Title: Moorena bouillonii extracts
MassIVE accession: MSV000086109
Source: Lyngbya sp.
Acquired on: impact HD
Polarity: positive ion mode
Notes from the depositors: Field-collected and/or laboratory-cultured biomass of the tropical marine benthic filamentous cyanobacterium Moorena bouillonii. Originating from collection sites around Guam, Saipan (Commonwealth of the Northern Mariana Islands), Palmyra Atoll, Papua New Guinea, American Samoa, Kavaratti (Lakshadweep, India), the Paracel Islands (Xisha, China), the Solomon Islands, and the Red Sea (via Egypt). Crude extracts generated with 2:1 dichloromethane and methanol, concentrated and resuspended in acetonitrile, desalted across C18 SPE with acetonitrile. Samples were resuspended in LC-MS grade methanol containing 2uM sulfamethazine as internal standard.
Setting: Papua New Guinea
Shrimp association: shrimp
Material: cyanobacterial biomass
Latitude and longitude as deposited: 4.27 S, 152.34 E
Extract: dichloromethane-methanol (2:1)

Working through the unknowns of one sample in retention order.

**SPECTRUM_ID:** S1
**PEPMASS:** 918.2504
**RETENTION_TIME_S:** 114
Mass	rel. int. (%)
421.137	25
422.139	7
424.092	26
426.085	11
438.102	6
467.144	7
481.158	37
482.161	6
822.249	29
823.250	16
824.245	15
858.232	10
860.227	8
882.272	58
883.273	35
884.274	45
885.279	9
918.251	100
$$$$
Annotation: Mass differences fit HCl to 882.272. No formula scored well. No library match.

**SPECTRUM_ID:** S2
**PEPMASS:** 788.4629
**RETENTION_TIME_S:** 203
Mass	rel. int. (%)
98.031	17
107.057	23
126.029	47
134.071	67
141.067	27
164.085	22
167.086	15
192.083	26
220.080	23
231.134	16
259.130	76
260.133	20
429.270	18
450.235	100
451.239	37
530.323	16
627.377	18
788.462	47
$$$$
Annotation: Fragments with one fitting formula: 167.086 C13H11+, 134.071 C7H8N3+. No formula scored well. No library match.

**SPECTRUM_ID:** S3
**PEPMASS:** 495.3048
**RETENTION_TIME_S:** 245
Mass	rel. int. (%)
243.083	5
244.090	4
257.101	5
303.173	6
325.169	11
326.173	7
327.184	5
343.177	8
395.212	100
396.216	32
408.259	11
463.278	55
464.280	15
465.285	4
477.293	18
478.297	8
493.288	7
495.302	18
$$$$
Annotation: Mass differences fit H2O to 477.293, CH4O to 463.278. No formula scored well. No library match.

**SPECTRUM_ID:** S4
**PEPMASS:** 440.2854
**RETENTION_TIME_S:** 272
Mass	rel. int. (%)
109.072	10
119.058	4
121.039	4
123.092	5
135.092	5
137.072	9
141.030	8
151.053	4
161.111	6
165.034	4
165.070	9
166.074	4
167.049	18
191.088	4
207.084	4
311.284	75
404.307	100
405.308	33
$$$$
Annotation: Mass differences fit HCl to 404.307. Fragments with one fitting formula: 141.030 C5H5N2O3+. No formula scored well. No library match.

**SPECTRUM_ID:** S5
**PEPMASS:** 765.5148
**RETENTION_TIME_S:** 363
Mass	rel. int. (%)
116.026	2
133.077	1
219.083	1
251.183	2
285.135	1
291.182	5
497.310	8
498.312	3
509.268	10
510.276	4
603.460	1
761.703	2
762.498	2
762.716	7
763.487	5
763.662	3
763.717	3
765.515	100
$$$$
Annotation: Mass differences fit C6H10O5 to 603.460. No formula scored well. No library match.
